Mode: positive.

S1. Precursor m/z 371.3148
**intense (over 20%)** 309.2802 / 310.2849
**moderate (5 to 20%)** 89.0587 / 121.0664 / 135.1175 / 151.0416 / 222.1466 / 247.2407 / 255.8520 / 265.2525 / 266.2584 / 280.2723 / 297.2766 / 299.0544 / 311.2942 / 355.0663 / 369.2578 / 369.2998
Best ion formula, uncertain: C22H43O4+. Retention time: 7.7 min.
Peak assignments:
135.1175 C10H15+
265.2525 C18H33O+
297.2766 C19H37O2+ loss of C3H6O2
309.2802 C20H37O2+ loss of C2H6O2
311.2942 C20H39O2+ loss of C2H4O2

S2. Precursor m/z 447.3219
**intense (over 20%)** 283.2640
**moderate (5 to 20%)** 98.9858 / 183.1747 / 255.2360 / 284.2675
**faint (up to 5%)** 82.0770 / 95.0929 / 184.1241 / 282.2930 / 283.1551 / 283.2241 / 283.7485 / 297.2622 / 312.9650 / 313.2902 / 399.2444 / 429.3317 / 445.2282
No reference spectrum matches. Tentative formulas, best first: C26H43N2O4+, score 0.13. Retention time: 7.5 min.

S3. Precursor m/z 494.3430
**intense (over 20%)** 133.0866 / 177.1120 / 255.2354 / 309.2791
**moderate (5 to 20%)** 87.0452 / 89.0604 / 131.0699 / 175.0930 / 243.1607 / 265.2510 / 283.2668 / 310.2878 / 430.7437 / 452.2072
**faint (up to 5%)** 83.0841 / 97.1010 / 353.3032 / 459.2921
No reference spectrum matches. Formula: undetermined. Small ions: 89.0604 C4H9O2+. Often a marker: 89.0604 (polyethylene glycol unit); isomers are possible. Retention time: 7.4 min.

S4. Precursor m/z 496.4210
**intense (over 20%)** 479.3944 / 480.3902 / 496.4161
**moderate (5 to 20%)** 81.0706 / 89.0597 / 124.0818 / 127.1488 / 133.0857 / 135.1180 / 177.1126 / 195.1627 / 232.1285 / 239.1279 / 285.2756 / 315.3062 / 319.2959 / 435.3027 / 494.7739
Best ion formula, uncertain: C26H58NO7+. A better scan would help confirm this. Retention time: 7.3 min.
Peak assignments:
81.0706 C6H9+
127.1488 C9H19+
479.3944 C26H55O7+ loss of NH3
480.3902 C25H54NO7+ loss of CH4
496.4161 C26H58NO7+ precursor

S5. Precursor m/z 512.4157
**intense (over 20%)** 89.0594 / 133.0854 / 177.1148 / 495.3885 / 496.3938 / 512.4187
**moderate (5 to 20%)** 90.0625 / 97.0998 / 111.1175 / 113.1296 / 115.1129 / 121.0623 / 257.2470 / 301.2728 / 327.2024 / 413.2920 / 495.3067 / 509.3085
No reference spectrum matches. Formula: undetermined. Mass differences fit NH3 to 495.3885. Small ions: 111.1175 C8H15+, 89.0594 C4H9O2+. Often a marker: 89.0594 (polyethylene glycol unit); isomers are possible. Retention time: 6.6 min.

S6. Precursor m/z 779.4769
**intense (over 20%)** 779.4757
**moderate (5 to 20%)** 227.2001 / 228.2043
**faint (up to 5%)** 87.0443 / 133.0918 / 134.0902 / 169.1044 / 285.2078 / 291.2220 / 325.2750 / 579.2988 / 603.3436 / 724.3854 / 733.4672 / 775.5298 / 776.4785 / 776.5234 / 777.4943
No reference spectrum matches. Formula: undetermined. Mass differences fit CH2O2 to 733.4672. Small ions: 87.0443 C4H7O2+. Retention time: 6.6 min.

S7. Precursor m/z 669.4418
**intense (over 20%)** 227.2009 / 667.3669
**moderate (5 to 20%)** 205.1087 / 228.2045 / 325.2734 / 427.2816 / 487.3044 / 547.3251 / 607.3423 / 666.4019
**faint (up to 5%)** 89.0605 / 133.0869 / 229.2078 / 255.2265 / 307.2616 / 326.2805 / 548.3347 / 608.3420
Ion C33H65O13+, likely [M+H]+ of C33H64O13; structure open. Retention time: 6.6 min.
Peak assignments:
227.2009 C14H27O2+
325.2734 C20H37O3+
Ranked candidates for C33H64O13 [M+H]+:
CCCCCCCCCCCC(=O)OCCOCCOCCOCCOCCOCCOCCOCCOCCOCCC(=O)O (0.34)
CCCCCCCCCCCC(=O)OCCOCCOCCOCCOCCOCCOCCOCCOCCOCC(=O)OC (0.23)
other (0.43)

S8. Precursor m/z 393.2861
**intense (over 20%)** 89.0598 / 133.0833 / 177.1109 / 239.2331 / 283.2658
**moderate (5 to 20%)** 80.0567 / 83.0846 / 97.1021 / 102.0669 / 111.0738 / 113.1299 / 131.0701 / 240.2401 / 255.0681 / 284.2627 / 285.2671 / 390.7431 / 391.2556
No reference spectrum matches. Formula: undetermined. Small ions: 89.0598 C4H9O2+, 83.0846 C6H11+. Often a marker: 89.0598 (polyethylene glycol unit); isomers are possible. Retention time: 7.4 min.

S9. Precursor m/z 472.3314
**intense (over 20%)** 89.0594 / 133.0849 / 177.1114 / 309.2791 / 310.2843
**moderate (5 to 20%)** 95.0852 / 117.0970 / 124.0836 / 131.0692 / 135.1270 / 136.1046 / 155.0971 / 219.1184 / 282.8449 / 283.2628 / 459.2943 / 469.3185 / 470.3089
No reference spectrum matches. Formula: undetermined. Small ions: 95.0852 C7H11+, 89.0594 C4H9O2+. Often a marker: 89.0594 (polyethylene glycol unit); isomers are possible. Retention time: 7.5 min.

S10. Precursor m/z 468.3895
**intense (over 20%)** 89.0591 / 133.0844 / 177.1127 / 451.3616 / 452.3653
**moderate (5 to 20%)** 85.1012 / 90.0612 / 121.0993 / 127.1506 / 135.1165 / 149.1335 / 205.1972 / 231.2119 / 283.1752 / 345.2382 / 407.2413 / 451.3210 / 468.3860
Ion C24H54NO7+, likely [M+NH4]+ of C24H50O7; structure open. A better scan would help confirm this. Retention time: 6.6 min.
Peak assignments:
85.1012 C6H13+
135.1165 C10H15+
283.1752 C12H27O7+
451.3616 C24H51O7+ loss of NH3
468.3860 C24H54NO7+ precursor
Ranked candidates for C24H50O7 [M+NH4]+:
Hexaethylene glycol monododecyl ether, CCCCCCCCCCCCOCCOCCOCCOCCOCCOCCO (0.27)
other (0.73)

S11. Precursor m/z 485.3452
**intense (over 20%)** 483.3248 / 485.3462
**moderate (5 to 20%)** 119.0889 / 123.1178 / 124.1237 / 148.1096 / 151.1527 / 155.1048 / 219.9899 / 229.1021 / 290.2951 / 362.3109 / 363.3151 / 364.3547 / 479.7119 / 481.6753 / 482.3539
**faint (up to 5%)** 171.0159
Best ion formula, uncertain: C27H49O7+. A better scan would help confirm this. Retention time: 7.7 min.

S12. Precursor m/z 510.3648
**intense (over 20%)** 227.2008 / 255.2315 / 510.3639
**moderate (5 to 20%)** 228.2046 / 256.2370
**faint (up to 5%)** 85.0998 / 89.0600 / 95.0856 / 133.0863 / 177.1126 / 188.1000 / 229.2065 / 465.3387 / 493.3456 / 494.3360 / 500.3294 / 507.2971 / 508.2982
Best ion formula, uncertain: C25H52NO9+. Retention time: 6.7 min.
Peak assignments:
227.2008 C14H27O2+
255.2315 C16H31O2+
510.3639 C25H52NO9+ precursor
Ranked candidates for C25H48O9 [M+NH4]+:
CCCCCCCCCCCC(=O)OCCOCCOCCOCCOCCOCC(=O)OC (0.42)
CCCCCCCCCCCC(=O)OCCOCCOCCOCCOCCOCCC(=O)O (0.12)
other (0.46)

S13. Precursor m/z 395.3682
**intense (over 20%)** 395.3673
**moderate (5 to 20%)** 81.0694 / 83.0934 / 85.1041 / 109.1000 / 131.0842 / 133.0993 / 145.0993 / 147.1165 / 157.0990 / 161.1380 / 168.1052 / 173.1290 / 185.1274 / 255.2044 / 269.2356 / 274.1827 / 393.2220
Best ion formula, uncertain: C29H47+. Retention time: 7.1 min.

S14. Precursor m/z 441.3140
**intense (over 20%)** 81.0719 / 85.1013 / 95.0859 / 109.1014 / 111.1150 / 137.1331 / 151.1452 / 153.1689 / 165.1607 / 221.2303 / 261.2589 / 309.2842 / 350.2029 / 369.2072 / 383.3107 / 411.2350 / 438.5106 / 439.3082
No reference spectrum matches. Formula: undetermined. Small ions: 137.1331 C10H17+, 109.1014 C8H13+, 95.0859 C7H11+, 85.1013 C6H13+. Retention time: 7.8 min.

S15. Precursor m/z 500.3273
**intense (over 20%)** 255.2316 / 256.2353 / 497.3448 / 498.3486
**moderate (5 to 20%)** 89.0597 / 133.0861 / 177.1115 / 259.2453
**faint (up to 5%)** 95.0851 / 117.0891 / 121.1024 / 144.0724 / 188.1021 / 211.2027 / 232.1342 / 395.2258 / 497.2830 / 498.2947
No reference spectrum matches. Formula: undetermined. Small ions: 89.0597 C4H9O2+. Retention time: 6.7 min.

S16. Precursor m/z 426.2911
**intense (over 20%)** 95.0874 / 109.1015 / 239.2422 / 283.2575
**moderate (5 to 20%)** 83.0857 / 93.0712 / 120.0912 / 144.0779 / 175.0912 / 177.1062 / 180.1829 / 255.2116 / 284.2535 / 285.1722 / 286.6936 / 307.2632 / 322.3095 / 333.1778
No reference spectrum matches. Formula: undetermined. Small ions: 109.1015 C8H13+, 83.0857 C6H11+. Retention time: 7.4 min.

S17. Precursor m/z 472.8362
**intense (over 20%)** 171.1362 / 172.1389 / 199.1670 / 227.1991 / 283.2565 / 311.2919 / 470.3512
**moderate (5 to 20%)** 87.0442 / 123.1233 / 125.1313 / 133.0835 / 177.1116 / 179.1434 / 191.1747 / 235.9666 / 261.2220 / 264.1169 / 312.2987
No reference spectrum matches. Formula: undetermined. Small ions: 125.1313 C9H17+, 87.0442 C4H7O2+. Retention time: 7.9 min.

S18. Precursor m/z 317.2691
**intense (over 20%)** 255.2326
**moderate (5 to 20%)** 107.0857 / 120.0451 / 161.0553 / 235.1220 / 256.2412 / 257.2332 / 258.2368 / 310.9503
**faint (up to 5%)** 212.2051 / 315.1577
Ion C18H37O4+, likely [M+H]+ of C18H36O4; structure open. Retention time: 7.0 min.
Peak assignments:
107.0857 C8H11+
255.2326 C16H31O2+ loss of C2H6O2
Ranked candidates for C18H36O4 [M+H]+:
2-(2-hydroxyethoxy)ethyl tetradecanoate, CCCCCCCCCCCCCC(=O)OCCOCCO (0.43)
other (0.57)

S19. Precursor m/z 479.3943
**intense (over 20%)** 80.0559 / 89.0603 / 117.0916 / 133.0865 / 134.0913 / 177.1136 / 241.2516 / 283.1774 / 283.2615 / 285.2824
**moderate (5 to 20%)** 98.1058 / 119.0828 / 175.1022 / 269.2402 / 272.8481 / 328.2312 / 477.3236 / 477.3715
Ion C26H55O7+, likely [M+H]+ of C26H54O7; structure open. Retention time: 7.3 min.

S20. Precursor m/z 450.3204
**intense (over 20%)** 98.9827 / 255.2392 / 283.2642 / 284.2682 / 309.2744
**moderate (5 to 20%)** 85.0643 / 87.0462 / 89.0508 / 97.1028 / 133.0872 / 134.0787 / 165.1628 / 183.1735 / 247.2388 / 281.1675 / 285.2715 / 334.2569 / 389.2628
Best ion formula, uncertain: C26H44NO5+. Retention time: 7.5 min.

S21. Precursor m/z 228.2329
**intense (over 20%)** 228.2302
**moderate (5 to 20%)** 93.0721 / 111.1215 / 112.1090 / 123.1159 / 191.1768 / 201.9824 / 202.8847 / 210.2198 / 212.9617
Composition C14H30NO+; not identified further. A better scan would help confirm this. Retention time: 7.2 min.

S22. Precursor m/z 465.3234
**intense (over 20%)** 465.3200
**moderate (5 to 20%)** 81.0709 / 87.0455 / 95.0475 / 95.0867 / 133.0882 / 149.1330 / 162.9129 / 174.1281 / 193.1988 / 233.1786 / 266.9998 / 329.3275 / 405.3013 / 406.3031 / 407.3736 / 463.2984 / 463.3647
Best ion formula, uncertain: C27H45O6+. A better scan would help confirm this. Retention time: 7.7 min.

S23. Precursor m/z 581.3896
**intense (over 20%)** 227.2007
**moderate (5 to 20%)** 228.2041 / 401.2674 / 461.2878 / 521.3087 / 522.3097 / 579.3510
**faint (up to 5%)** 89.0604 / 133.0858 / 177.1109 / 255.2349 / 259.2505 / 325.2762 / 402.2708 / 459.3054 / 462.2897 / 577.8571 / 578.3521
[M+H]+ of C29H56O11; a weak lead is CCCCCCCCCCCC(=O)OCCOCCOCCOCCOCCOCCOCCOCCC(=O)O or something close to it. Retention time: 6.7 min.
Peak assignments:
89.0604 C4H9O2+
227.2007 C14H27O2+
Ranked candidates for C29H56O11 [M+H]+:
CCCCCCCCCCCC(=O)OCCOCCOCCOCCOCCOCCOCCOCCC(=O)O (0.35)
CCCCCCCCCCCC(=O)OCCOCCOCCOCCOCCOCCOCCOCC(=O)OC (0.14)
other (0.51)

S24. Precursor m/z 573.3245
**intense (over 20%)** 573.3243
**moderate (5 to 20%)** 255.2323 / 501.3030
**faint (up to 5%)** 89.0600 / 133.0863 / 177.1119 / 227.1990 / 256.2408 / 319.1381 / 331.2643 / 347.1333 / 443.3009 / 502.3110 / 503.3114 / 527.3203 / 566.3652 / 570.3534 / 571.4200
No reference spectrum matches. Formula: undetermined. Mass differences fit CH2O2 to 527.3203. Small ions: 89.0600 C4H9O2+. Often a marker: 89.0600 (polyethylene glycol unit); isomers are possible. Retention time: 6.7 min.

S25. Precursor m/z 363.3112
**intense (over 20%)** 89.0596 / 99.1172 / 133.0865 / 195.1224 / 363.3152
**moderate (5 to 20%)** 95.0506 / 95.0851 / 107.0734 / 117.0939 / 127.1467 / 129.0700 / 151.0968 / 169.1942 / 177.1132 / 178.1152 / 196.1241 / 257.2549 / 361.1443
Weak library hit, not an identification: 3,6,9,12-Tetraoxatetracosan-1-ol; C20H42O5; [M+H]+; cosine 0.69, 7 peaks. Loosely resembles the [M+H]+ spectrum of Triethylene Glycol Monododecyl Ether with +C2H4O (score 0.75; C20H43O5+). Tentative formulas, best first: C20H43O5+, score 0.47. Small ions: 169.1942 C12H25+, 129.0700 C10H9+, 99.1172 C7H15+, 95.0851 C7H11+, 89.0596 C4H9O2+. Often a marker: 89.0596 (polyethylene glycol unit); isomers are possible. Retention time: 6.6 min.

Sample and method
Species: Homo sapiens
Instrument: maXis
Study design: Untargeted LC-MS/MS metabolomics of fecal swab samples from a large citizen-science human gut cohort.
Material: feces
Extract: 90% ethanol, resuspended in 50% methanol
Project: AmericanGut3K dataset
Keywords: Fecal
